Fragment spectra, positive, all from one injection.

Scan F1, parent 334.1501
small: 263.8323 281.1024 [C14H17O6+ (2 H2O + NH3 lost)] 315.6660
medium: 85.0292 [C4H5O2+] 137.0229 [C7H5O3+ (C7H19NO5 lost)] 155.0340 [C7H7O4+ (C7H17NO4 lost)] 155.0705 [C8H11O3+ (C6H13NO5 lost)]
large: 137.0599 [C8H9O2+ (C6H15NO6 lost)]
[M+NH4]+ of C14H20O8; probably 2-Hydroxy-4-(2-hydroxyethyl)phenyl-beta-D-glucopyranoside, OCCc1ccc(OC2OC(CO)C(O)C(O)C2O)c(O)c1 or a near isomer. Class: Organooxygen compounds. (p = 0.72). RT = 38 s.
Ranked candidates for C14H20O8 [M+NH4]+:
- 2-Hydroxy-4-(2-hydroxyethyl)phenyl-beta-D-glucopyranoside, OCCc1ccc(OC2OC(CO)C(O)C(O)C2O)c(O)c1 0.11
- Hydroxytyrosol 1-O-glucoside, OCC1OC(OCCc2ccc(O)c(O)c2)C(O)C(O)C1O 0.08
- Cimidahurinine, OCCc1ccc(O)c(OC2OC(CO)C(O)C(O)C2O)c1 0.05
- other 0.76

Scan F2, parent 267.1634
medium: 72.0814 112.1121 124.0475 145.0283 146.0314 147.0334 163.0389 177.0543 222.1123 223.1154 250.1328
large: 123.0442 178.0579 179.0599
Fragments with one fitting formula: 112.1121 C7H14N+, 72.0814 C4H10N+. No confident formula. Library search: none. RT = 51 s

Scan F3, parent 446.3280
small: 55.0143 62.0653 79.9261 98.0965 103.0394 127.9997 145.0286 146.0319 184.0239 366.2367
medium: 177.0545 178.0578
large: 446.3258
Fragments with one fitting formula: 103.0394 C4H7O3+, 98.0965 C6H12N+. No confident formula. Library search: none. RT = 75 s

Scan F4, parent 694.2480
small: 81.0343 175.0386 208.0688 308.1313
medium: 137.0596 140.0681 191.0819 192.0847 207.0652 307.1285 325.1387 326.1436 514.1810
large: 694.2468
Fragments with one fitting formula: 81.0343 C5H5O+. No confident formula. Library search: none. RT = 95 s

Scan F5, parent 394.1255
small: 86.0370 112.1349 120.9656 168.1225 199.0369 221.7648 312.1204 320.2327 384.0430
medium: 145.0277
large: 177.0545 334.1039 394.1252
Precursor loses C2H4O2 to 334.1039. Ranked ion formulas (unconfirmed): C18H24N3O3S2+ 0.68; C17H20N3O8+ 0.09. If right, neutral C18H23N3O3S2, [M+H]+. If C18H24N3O3S2+: assigned ions: 334.1039 C16H20N3OS2+, 312.1204 C14H22N3OS2+, 199.0369 C8H11N2S2+, 177.0545 C10H9O3+. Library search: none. RT = 123 s

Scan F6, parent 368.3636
small: 53.9860 58.0659 61.8930 84.0814 126.1280 [C8H16N+] 206.2187 213.1830 297.7665 323.3067 331.9869
large: 100.1125 [C6H14N+] 368.3634 [C22H46N3O+ (precursor)]
Likely formula C22H45N3O ([M+H]+, ion C22H46N3O+). (p = 0.75). RT = 141 s.
Ranked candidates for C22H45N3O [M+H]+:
- C=CCCCCCCCC(=O)N(CCCCN(C)C)CCCCN(C)C (in silico) 0.20
- other 0.80

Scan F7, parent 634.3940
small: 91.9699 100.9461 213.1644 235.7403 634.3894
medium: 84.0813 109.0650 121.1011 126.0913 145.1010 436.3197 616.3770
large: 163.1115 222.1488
Fragments with one fitting formula: 145.1010 C11H13+, 126.0913 C7H12NO+, 121.1011 C9H13+, 109.0650 C7H9O+, 84.0813 C5H10N+. Often a marker: 84.0813 (lysine or pipecolate immonium); isomers are possible. No confident formula. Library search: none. RT = 145 s

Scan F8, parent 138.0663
small: 56.0503 69.0454 [C3H5N2+ (C3H3NO lost)] 82.0661 95.0609 96.0559 [C4H6N3+ (C2H2O lost)] 97.0764 98.0479 121.0769 128.9508
medium: 55.9353 70.0295 [C3H4NO+ (C3H4N2 lost)] 97.0401 [C4H5N2O+ (C2H3N lost)] 138.0661 [C6H8N3O+ (precursor)]
large: 111.0556 [C5H7N2O+ (HCN lost)]
Likely formula C6H7N3O ([M+H]+, ion C6H8N3O+). (p = 0.81). RT = 326 s.
Ranked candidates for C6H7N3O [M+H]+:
- N,N-bis(cyanomethyl)acetamide, CC(=O)N(CC#N)CC#N 0.07
- 2-[cyanomethyl(2-oxoethyl)amino]acetonitrile, N#CCN(CC#N)CC=O 0.04
- other 0.89

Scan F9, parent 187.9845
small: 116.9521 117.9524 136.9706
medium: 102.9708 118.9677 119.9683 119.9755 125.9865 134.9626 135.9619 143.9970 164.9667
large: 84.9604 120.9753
Likely inorganic or metal-containing ion. (p = 0.80). RT = 505 s

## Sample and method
Species: Solanum tuberosum
Mass spectrometer: Orbitrap
Material: tuber skin (periderm)
Extract: methanol with 1% acetic acid
